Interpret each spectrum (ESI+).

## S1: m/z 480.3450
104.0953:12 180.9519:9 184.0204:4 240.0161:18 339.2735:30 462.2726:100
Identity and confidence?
The ion is C24H51NO6P+. This scan alone may not settle the call. Retention time: 1175 s.

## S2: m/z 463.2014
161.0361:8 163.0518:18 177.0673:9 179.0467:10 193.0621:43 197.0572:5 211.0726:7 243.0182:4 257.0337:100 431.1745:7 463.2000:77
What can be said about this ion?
Tentative formulas, best first: C21H37O7P2+ (score 0.21, explains 100%). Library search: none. Retention time: 1176 s.

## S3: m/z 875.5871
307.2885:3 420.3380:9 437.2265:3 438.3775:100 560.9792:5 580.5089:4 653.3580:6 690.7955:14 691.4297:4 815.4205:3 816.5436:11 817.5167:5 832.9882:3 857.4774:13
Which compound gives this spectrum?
The ion is C42H89N2O12P2+. This ion alone may not settle the call. Retention time: 1188 s.

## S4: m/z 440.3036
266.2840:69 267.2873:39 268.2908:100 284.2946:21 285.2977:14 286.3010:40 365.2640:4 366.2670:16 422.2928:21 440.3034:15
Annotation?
Best ion formula, uncertain: C21H45NO6P+. What was isolated is the M+2 isotope of that ion. Retention time: 1188 s.

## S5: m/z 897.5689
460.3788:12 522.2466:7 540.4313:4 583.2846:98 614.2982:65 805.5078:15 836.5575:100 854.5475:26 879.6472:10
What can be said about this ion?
Tentatively the lipid LPE O-16:1 (C21H44NO6P, [2M+Na]+). This ion alone may not settle the call. (p = 0.65). Retention time: 1194 s.
Assigned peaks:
  540.4313: C28H64NO4P2+
  836.5575: C41H85NNaO10P2+ loss of CH3NO2

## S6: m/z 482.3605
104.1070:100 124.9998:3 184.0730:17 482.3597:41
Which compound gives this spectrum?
Likely the lipid LPC O-16:0 (C24H52NO6P, [M+H]+). (p = 0.84). Retention time: 1199 s.
Assigned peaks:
  104.1070: C5H14NO+
  184.0730: C5H15NO4P+
  482.3597: precursor

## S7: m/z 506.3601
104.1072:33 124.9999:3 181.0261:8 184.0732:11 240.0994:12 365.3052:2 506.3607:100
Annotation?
Likely formula C26H52NO6P ([M+H]+, ion C26H53NO6P+). Class: Glycerophospholipids. (p = 0.98). Retention time: 1203 s.
Assigned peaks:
  104.1072: C5H14NO+
  124.9999: C2H6O4P+
  181.0261: C5H10O5P+
  184.0732: C5H15NO4P+
  240.0994: C8H19NO5P+
  365.3052: C23H41O3+ loss of C3H12NO3P
  506.3607: precursor

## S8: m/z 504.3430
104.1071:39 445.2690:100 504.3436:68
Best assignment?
Likely formula C24H52NO6P ([M+Na]+, ion C24H52NNaO6P+). Class: Glycerophospholipids. (p = 0.99). Retention time: 1205 s.
Assigned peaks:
  104.1071: C5H14NO+
  445.2690: C21H43NaO6P+ loss of C3H9N
  504.3436: precursor

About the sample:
Organism: Homo sapiens
Acquired on: LTQ Orbitrap Velos
Strain: Calu-3
Treatment: mock infection
Method: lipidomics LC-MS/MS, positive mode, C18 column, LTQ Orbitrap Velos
Time: 36 h
Material: cultured lung cells, lipid extract
Extract: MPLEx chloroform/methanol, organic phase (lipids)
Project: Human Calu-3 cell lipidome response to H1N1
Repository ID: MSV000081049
